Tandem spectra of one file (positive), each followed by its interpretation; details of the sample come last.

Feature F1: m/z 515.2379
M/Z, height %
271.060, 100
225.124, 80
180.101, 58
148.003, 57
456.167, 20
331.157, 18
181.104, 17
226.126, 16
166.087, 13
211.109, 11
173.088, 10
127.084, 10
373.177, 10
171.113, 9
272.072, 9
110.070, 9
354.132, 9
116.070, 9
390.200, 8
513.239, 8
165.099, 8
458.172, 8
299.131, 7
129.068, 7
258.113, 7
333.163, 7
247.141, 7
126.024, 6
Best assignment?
Small ions: 116.070 C5H10NO2+. tR 251 s.

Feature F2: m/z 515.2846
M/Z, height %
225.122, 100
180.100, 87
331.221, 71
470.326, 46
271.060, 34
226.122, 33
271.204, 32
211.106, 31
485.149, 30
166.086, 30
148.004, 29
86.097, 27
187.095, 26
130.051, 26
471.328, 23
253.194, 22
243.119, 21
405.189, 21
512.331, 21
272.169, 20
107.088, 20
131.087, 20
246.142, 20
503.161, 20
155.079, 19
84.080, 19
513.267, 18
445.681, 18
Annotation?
Small ions: 166.086 C9H12NO2+, 86.097 C5H12N+, 84.080 C5H10N+. tR 253 s.

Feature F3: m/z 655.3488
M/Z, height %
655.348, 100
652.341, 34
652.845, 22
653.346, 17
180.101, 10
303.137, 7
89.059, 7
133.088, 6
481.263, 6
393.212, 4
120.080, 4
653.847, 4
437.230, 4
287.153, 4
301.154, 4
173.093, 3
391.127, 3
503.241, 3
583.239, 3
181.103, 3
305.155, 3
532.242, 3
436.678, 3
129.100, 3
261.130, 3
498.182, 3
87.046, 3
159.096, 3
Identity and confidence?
Small ions: 120.080 C8H10N+, 89.059 C4H9O2+. tR 259 s.

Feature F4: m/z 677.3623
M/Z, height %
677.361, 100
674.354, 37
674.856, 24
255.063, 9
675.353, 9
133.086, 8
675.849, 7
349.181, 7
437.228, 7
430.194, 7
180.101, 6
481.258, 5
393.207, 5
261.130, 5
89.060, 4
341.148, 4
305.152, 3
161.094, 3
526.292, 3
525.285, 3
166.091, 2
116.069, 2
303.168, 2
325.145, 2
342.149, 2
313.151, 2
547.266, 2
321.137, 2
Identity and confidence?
Tentative composition C36H49N6O7+. This ion alone may not settle the call. tR 261 s.

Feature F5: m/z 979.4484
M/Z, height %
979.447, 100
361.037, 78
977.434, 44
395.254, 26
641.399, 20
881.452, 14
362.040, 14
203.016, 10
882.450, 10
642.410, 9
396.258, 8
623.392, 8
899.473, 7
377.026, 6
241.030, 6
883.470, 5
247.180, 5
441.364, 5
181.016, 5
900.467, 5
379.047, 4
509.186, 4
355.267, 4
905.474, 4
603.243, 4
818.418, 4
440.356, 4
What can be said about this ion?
[M+Na]+ of C47H72O20; probably Betavulgaroside III, CC1(C)CCC2(C(=O)OC3OC(CO)C(O)C(O)C3O)CCC3(C)C(=CCC4C5(C)CCC(OC6OC(C(=O)O)C(O)C(OC(OCC(=O)O)C(O)C(=O)O)C6O)C(C)(C)C5CCC43C)C2C1 or a near isomer. Class: Prenol lipids. (p = 0.78). tR 320 s.
Chance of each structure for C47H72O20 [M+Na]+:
78% Betavulgaroside III, CC1(C)CCC2(C(=O)OC3OC(CO)C(O)C(O)C3O)CCC3(C)C(=CCC4C5(C)CCC(OC6OC(C(=O)O)C(O)C(OC(OCC(=O)O)C(O)C(=O)O)C6O)C(C)(C)C5CCC43C)C2C1
5% CC1(C)CCC2(C(=O)O)CCC3(C)C(=CCC4C5(C)CCC(OC6OC(C(=O)O)C(O)C(OC(OCC(=O)O)C(O)C(=O)O)C6OC6OC(CO)C(O)C(O)C6O)C(C)(C)C5CCC43C)C2C1
17% other
Assigned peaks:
203.016 = C5H8NaO7+
361.037 = C11H14NaO12+
379.047 = C11H16NaO13+
395.254 = C24H36NaO3+
641.399 = C36H58NaO8+
883.470 = C45H71O17+ (C2HNaO3 lost)
979.447 = C47H72NaO20+ (precursor)

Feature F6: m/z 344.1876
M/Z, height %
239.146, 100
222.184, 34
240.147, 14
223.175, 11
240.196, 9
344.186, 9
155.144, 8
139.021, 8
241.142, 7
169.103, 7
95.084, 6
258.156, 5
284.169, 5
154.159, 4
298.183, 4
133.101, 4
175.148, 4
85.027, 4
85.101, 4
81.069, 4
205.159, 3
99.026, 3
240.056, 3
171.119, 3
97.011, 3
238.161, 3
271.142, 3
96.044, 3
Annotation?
Tentative composition C17H30NO4S+. (p = 0.57). tR 324 s.
Assigned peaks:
133.101 = C10H13+
139.021 = C7H7OS+
154.159 = C10H20N+ (C7H10O4S lost)
169.103 = C10H17S+ (C7H13NO4 lost)
222.184 = C14H24NO+ (C3H6O3S lost)
239.146 = C14H23OS+ (C3H7NO3 lost)
240.196 = C14H26NO2+ (C3H4O2S lost)
241.142 = C13H21O4+ (C4H9NS lost)
298.183 = C16H28NO2S+ (CH2O2 lost)
344.186 = C17H30NO4S+ (precursor)

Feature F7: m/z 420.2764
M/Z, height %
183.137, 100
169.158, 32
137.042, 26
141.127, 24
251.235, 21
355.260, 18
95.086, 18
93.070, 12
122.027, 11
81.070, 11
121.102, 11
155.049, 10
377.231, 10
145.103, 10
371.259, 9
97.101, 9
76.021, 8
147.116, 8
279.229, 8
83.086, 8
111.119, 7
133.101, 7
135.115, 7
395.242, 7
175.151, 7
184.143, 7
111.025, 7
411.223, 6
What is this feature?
Tentative composition C21H42NO5S+. (p = 0.54). tR 334 s.
Assigned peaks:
76.021 = C2H6NS+
81.070 = C6H9+
83.086 = C6H11+
93.070 = C7H9+
97.101 = C7H13+
122.027 = C3H8NO2S+
133.101 = C10H13+
137.042 = C8H9S+
141.127 = C9H17O+
147.116 = C11H15+
155.049 = C11H7O+
169.158 = C11H21O+
175.151 = C10H23S+
183.137 = C11H19O2+

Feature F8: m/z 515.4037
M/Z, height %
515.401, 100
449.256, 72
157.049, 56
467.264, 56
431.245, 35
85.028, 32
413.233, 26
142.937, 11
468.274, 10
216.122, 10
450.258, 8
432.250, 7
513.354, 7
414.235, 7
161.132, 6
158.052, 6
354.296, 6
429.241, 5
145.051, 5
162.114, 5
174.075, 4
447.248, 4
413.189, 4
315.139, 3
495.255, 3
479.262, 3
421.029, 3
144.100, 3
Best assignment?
Small ions: 161.132 C12H17+, 85.028 C4H5O2+. tR 347 s.

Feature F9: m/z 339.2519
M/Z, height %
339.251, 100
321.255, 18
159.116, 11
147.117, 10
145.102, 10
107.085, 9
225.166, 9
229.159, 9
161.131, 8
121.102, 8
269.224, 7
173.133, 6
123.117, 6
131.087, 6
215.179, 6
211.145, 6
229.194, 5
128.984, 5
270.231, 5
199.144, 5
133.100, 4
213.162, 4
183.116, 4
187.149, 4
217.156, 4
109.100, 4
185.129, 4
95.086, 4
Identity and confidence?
Tentative composition C20H35O4+. tR 358 s.

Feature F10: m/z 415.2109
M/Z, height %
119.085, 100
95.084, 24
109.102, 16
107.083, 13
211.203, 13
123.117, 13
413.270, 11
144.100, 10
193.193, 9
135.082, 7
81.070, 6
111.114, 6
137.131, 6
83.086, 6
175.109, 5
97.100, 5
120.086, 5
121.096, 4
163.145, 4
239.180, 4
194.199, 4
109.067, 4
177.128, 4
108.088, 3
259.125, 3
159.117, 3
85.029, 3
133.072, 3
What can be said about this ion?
Tentative composition C24H31O6+. (p = 0.55). tR 370 s.
Chance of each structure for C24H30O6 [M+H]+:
15% Austinoneol, C=C1C2(C)CC3=C(C)C4(C=CC(=O)OC4(C)C)CCC3(C)C1(C(=O)OC)C(=O)C2O
85% other
Assigned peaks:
81.070 = C6H9+
83.086 = C6H11+
95.084 = C7H11+
97.100 = C7H13+
119.085 = C9H11+
123.117 = C9H15+
239.180 = C18H23+ (C6H8O6 lost)

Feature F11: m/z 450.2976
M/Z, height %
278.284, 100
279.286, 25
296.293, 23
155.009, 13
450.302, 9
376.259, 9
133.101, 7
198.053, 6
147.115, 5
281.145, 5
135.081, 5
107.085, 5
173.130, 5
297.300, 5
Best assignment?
Tentative composition C22H45NO6P+. Class: Glycerophospholipids. (p = 0.77). tR 409 s.
Assigned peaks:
107.085 = C8H11+
133.101 = C10H13+
135.081 = C9H11O+
155.009 = C3H8O5P+
278.284 = C19H36N+ (C3H9O6P lost)
296.293 = C19H38NO+ (C3H7O5P lost)
376.259 = C19H39NO4P+ (C3H6O2 lost)

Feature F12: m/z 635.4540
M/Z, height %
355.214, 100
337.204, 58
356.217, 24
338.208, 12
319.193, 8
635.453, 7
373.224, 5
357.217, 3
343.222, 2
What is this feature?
Ranked ion formulas (unconfirmed): C34H69O6P2+ (score 0.44, explains 100%). tR 422 s.

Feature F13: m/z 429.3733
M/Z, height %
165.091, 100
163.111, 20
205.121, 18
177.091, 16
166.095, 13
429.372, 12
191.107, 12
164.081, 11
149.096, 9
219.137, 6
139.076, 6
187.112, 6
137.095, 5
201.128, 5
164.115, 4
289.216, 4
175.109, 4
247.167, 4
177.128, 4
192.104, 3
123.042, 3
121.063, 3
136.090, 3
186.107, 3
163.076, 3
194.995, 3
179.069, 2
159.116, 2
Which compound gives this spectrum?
Likely formula C29H48O2 ([M+H]+, ion C29H49O2+). Class: Prenol lipids. (p = 0.73). tR 645 s.
Chance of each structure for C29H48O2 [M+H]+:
30% C=C(C)CCCC(C)CCCC(C)CCCC1(C)CCc2c(C)c(O)c(C)c(C)c2O1
3% C=C(C)C(CCC(C)CCCC(C)C)CCC1(C)CCc2c(C)c(O)c(C)c(C)c2O1
67% other
Assigned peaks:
137.095 = C9H13O+
139.076 = C8H11O2+
149.096 = C10H13O+
163.111 = C11H15O+
165.091 = C10H13O2+
177.091 = C11H13O2+
187.112 = C13H15O+
191.107 = C12H15O2+
205.121 = C13H17O2+
219.137 = C14H19O2+
429.372 = C29H49O2+ (precursor)

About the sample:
Sample origin: Acinonyx jubatus
Instrument: maXis
Time: Day 21
Method: C18 positive ESI maXis
Health: unhealthy
Material: feces
Title: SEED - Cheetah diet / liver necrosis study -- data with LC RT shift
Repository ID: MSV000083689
